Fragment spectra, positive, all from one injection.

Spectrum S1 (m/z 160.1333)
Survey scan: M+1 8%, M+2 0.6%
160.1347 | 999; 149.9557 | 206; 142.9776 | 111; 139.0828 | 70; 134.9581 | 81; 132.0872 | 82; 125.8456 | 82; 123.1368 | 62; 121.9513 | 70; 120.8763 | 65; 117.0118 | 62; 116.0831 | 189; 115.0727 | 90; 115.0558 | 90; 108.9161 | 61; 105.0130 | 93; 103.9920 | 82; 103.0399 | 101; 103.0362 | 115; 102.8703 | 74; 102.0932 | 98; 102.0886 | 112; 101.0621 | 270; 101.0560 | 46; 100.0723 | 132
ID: Tentative composition C8H18NO2+. RT 626 s. Energy setting: 15.

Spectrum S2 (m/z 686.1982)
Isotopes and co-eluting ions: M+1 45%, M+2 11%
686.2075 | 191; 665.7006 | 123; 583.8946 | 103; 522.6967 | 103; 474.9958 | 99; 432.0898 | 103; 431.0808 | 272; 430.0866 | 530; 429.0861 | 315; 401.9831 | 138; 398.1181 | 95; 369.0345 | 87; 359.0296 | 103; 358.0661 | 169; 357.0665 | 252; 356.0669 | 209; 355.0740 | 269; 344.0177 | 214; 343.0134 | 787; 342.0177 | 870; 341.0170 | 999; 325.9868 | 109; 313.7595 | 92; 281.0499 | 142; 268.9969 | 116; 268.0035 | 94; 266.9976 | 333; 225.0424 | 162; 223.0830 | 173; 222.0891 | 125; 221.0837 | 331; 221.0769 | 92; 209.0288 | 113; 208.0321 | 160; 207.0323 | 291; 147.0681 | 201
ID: Reads as siloxane background ion. (p = 0.95). RT 683 s. Energy setting: 15.

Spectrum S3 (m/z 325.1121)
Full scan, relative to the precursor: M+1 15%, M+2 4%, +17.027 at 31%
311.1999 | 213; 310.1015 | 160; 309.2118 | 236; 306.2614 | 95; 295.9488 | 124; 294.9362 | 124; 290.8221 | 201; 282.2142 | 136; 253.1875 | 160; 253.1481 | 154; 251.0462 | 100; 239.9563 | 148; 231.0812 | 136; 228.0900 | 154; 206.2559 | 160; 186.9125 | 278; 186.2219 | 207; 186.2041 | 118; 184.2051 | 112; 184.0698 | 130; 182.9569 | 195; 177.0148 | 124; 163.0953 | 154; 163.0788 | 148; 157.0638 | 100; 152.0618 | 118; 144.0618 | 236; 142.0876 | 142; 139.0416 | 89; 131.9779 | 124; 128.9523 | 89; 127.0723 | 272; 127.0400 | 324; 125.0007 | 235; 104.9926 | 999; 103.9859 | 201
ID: Small ions: 142.0876 C7H12NO2+, 127.0400 C6H7O3+. RT 646 s. Energy setting: 15.

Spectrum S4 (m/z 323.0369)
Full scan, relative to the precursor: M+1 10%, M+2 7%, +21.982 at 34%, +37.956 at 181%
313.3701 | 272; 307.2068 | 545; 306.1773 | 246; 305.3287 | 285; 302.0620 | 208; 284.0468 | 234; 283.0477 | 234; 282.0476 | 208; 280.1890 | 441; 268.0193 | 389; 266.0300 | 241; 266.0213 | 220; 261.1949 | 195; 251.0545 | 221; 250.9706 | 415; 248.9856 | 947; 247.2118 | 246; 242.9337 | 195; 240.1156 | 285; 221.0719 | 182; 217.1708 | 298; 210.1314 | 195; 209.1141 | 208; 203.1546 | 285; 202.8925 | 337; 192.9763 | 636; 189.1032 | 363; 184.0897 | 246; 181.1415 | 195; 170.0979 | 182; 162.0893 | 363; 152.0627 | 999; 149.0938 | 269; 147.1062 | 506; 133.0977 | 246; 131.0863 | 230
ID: Unknown. RT 520 s. Energy setting: 15.

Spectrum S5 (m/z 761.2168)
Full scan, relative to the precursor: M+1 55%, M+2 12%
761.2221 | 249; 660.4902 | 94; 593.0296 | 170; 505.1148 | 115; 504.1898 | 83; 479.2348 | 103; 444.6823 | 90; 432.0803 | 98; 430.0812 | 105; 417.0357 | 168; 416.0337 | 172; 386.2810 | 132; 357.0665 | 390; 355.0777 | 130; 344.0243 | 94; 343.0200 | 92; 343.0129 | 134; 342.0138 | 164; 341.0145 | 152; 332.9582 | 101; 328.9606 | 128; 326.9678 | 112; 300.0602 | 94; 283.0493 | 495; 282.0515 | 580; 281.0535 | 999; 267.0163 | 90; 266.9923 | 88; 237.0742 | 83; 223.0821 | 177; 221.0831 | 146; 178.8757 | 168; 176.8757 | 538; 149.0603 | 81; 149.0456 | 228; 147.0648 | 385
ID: Reads as siloxane background ion. A better scan would help confirm this. (p = 0.93). RT 523 s. Energy setting: 15.

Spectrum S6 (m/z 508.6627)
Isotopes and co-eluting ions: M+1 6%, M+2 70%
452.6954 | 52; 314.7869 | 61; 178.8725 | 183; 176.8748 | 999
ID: Reads as inorganic or metal-containing ion. (p = 0.80). RT 536 s. Energy setting: 15.

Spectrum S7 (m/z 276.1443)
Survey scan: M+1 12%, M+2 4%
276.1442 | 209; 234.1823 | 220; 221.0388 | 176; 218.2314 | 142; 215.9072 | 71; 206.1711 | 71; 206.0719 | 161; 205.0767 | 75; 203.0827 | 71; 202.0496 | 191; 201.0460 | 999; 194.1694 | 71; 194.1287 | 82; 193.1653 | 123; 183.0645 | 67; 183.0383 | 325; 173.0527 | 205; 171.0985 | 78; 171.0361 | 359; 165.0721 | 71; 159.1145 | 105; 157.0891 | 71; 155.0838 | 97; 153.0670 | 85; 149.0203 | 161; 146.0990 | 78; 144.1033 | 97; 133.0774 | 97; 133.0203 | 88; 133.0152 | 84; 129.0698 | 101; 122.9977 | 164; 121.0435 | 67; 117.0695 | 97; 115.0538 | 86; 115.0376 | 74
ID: Small ions: 144.1033 C7H14NO2+. RT 616 s. Energy setting: 15.

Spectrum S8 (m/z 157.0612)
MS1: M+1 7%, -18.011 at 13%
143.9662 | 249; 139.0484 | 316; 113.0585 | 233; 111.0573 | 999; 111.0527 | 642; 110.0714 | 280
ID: The ion is C6H9N2O3+. A better scan would help confirm this. RT 506 s. Energy setting: 15.

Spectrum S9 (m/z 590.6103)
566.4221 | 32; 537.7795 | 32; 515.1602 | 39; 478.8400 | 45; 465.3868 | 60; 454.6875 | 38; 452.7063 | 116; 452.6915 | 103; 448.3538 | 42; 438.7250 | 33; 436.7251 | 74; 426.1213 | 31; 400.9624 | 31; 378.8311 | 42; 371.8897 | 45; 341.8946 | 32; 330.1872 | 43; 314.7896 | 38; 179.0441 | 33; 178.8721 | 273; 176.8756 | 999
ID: Reads as inorganic or metal-containing ion. A better scan would help confirm this. (p = 0.78). RT 534 s. Energy setting: 15.

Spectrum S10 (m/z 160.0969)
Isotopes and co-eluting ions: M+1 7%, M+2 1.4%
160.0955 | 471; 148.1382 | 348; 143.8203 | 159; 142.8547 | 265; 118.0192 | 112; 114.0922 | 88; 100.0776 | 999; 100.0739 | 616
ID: Tentative composition C7H14NO3+. Much of the strong signal is not assigned to this ion. RT 538 s. Energy setting: 15.

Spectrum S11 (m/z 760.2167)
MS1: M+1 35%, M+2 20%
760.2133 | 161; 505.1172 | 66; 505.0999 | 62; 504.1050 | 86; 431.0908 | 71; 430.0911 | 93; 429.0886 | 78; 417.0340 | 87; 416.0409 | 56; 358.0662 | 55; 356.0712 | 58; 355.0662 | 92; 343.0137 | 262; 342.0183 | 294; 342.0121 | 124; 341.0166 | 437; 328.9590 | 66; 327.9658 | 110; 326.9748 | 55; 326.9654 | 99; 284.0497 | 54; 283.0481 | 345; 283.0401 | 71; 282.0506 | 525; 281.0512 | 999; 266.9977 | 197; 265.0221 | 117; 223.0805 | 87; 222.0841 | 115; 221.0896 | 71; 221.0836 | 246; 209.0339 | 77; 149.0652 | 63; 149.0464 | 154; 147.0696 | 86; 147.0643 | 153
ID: Reads as siloxane background ion. (p = 0.95). RT 596 s. Energy setting: 15.

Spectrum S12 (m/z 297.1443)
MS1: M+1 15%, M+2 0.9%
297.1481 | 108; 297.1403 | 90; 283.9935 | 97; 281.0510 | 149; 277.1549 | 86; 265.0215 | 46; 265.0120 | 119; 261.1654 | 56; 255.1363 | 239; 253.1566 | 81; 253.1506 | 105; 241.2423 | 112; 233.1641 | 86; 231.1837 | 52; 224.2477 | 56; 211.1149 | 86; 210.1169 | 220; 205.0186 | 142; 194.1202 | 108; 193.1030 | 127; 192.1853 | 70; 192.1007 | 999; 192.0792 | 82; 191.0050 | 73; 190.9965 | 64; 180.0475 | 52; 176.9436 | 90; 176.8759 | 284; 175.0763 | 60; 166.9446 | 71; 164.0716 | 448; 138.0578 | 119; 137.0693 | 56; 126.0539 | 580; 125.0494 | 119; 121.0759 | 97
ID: Losses from the precursor: C2H2O to 255.1363. Small ions: 121.0759 C7H9N2+. RT 539 s. Energy setting: 15.

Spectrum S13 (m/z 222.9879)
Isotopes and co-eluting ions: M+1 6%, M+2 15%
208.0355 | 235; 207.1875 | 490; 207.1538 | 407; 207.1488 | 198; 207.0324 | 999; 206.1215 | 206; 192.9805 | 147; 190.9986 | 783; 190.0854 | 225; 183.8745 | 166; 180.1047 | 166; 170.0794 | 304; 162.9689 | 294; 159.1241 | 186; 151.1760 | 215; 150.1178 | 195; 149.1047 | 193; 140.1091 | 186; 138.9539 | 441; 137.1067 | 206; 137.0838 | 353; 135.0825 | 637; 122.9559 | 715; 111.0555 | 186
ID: Losses from the precursor: C2H4O2 to 162.9689. RT 605 s. Energy setting: 15.

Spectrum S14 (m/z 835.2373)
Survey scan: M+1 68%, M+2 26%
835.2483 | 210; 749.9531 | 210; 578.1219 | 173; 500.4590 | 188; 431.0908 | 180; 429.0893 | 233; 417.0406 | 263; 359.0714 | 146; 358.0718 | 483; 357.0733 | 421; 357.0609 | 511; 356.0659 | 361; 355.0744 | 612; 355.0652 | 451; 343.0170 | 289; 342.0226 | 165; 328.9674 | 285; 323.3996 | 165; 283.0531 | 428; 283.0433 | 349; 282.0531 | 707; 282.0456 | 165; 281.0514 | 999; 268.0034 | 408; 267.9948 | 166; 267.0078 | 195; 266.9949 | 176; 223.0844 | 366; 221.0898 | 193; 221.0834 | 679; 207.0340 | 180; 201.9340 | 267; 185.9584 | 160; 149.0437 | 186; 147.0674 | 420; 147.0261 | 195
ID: Reads as siloxane background ion. A better scan would help confirm this. (p = 0.93). RT 503 s. Energy setting: 15.

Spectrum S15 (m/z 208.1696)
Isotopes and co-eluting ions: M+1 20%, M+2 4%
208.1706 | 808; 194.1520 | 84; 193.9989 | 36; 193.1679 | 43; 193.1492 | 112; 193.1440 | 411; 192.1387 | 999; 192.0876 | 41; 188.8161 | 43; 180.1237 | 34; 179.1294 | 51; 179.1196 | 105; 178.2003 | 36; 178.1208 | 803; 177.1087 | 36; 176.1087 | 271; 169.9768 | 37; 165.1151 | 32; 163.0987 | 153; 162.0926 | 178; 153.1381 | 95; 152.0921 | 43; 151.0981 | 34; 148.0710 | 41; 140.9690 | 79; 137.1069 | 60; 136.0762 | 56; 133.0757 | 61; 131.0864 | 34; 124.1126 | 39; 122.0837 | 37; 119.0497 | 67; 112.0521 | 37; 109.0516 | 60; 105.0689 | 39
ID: Tentative composition C13H22NO+. A better scan would help confirm this. RT 675 s. Energy setting: 15.

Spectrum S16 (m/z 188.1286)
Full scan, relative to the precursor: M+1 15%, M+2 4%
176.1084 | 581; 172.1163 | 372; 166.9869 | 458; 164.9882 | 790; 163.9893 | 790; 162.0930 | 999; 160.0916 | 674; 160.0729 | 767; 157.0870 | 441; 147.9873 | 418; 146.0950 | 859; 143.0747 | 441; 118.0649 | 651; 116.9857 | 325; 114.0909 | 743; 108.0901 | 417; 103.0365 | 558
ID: Tentative composition C9H18NO3+. A better scan would help confirm this. Much of the strong signal is not assigned to this ion. RT 495 s. Energy setting: 15.

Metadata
Mass spectrometer: Waters SYNAPT G2-S
